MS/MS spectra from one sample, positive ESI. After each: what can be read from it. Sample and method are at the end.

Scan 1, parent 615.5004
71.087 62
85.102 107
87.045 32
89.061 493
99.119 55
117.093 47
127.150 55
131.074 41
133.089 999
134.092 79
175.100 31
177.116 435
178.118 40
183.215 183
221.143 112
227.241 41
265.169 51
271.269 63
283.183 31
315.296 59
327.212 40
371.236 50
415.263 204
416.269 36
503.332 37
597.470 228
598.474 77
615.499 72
Fragments with one fitting formula: 127.150 C9H19+, 99.119 C7H15+, 89.061 C4H9O2+, 85.102 C6H13+, 71.087 C5H11+. No formula scored well. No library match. Elutes at 457 s.

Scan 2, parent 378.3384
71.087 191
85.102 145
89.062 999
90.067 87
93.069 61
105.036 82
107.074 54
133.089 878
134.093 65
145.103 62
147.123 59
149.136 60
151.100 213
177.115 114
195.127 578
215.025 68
Fragments with one fitting formula: 89.062 C4H9O2+, 85.102 C6H13+, 71.087 C5H11+. No formula scored well. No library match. Elutes at 459 s.

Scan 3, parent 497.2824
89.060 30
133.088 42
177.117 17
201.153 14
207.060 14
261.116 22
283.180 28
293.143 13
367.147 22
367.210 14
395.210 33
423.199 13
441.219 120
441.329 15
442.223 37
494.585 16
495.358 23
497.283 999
Losses from the precursor: C4H8 to 441.219. Fragments with one fitting formula: 89.060 C4H9O2+. No formula scored well. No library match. Elutes at 463 s.

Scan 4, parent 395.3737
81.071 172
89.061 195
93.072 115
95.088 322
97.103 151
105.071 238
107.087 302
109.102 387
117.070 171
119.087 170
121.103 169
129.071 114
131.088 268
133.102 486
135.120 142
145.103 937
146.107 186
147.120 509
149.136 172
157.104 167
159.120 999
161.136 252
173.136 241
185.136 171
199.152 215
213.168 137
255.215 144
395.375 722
Fragments with one fitting formula: 121.103 C9H13+, 109.102 C8H13+, 107.087 C8H11+, 97.103 C7H13+, 95.088 C7H11+, 93.072 C7H9+, 89.061 C4H9O2+, 81.071 C6H9+. No formula scored well. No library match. Elutes at 467 s.

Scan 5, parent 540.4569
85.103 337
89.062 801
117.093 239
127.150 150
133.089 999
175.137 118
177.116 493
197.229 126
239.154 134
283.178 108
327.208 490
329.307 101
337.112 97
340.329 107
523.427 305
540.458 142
Best ion formula, uncertain: C32H62NO5+. A better scan would help confirm this. Elutes at 473 s.
Fragment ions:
540.458 = C32H62NO5+ (precursor)
329.307 = C20H41O3+
127.150 = C9H19+
117.093 = C6H13O2+
85.103 = C6H13+

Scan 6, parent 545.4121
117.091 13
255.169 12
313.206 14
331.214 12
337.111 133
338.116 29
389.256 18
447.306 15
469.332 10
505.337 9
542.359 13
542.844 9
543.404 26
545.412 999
Best ion formula, uncertain: C32H58NaO5+. This ion alone may not settle the call. Elutes at 477 s.

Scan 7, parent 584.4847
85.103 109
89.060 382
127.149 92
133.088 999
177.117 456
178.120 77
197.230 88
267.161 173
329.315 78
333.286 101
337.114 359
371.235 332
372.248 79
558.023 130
Fragments with one fitting formula: 127.149 C9H19+, 89.060 C4H9O2+, 85.103 C6H13+. No formula scored well. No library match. Elutes at 478 s.

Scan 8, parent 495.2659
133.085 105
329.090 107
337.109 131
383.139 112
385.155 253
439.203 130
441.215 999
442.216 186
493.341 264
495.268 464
Best ion formula, uncertain: C30H40O4P+. A better scan would help confirm this. Elutes at 485 s.
Fragment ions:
495.268 = C30H40O4P+ (precursor)
441.215 = C26H34O4P+ (loss of C4H6)
439.203 = C26H32O4P+ (loss of C4H8)
385.155 = C22H26O4P+
383.139 = C22H24O4P+
Candidates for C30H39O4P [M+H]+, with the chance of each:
tris(4-tert-butylphenyl) phosphate, CC(C)(C)c1ccc(OP(=O)(Oc2ccc(C(C)(C)C)cc2)Oc2ccc(C(C)(C)C)cc2)cc1, p=0.25
tris[4-(2-methylpropyl)phenyl] phosphate, CC(C)Cc1ccc(OP(=O)(Oc2ccc(CC(C)C)cc2)Oc2ccc(CC(C)C)cc2)cc1, p=0.09
Tris(tert-butylphenyl) phosphate, CC(C)(C)c1ccccc1OP(=O)(Oc1ccccc1C(C)(C)C)Oc1ccccc1C(C)(C)C, p=0.04
other, p=0.62

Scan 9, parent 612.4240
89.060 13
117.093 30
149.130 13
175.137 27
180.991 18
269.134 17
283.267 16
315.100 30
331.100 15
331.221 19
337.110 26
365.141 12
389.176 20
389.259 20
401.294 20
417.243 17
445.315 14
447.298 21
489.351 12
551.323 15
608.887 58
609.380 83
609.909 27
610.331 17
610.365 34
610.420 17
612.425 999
Fragments with one fitting formula: 117.093 C6H13O2+, 89.060 C4H9O2+. No formula scored well. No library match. Elutes at 504 s.

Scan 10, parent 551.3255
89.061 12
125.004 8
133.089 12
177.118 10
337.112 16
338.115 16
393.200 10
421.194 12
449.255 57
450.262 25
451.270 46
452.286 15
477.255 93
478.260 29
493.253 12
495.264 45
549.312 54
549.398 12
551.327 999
Likely formula C33H43FN2O4 ([M+H]+, ion C33H44FN2O4+). A better scan would help confirm this. Elutes at 506 s.
Fragment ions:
551.327 = C33H44FN2O4+ (precursor)
495.264 = C29H36FN2O4+ (loss of C4H8)
493.253 = C29H34FN2O4+ (loss of C4H10)
477.255 = C29H34FN2O3+ (loss of C4H10O)
451.270 = C29H36FO3+
421.194 = C25H26FN2O3+
393.200 = C24H26FN2O2+
Candidates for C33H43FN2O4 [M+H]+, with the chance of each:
Cc1nc2c(cc(C3CCC(C)(C)CC3)n2C)c(-c2cc(F)c3c(c2C)CCCO3)c1C(OC(C)(C)C)C(=O)O, p=0.27
other, p=0.73

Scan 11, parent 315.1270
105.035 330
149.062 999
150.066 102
[M+H]+ of C18H18O5; probably Diethylene glycol dibenzoate, O=C(OCCOCCOC(=O)c1ccccc1)c1ccccc1 or a near isomer. Elutes at 507 s.
Fragment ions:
149.062 = C9H9O2+
105.035 = C7H5O+
Candidates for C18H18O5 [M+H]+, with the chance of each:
Diethylene glycol dibenzoate, O=C(OCCOCCOC(=O)c1ccccc1)c1ccccc1, p=0.45
other, p=0.55

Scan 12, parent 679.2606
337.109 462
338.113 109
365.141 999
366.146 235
Ranked ion formulas (unconfirmed): C33H43O15+ 0.44. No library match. Elutes at 511 s.

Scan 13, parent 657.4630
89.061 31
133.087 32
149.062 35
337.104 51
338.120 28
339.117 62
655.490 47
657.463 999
Best ion formula, uncertain: C34H66NaO10+. A better scan would help confirm this. Elutes at 512 s.

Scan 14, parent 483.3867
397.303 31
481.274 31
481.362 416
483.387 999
Best ion formula, uncertain: C30H52NaO3+. A better scan would help confirm this. Elutes at 515 s.

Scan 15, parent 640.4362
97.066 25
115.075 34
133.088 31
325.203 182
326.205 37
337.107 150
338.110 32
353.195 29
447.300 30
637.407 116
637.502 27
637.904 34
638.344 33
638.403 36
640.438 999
Ranked ion formulas (unconfirmed): C35H63NO7P+ 0.13. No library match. Elutes at 524 s.

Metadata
Organism or sample type: Homo sapiens
Instrument: maXis
Preparation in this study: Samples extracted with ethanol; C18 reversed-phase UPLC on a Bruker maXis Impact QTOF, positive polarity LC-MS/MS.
Sample metadata: method: C18 RP-UPLC maXis Impact positive mode; material: oral cavity swab; clinical group: healthy late preterm infant
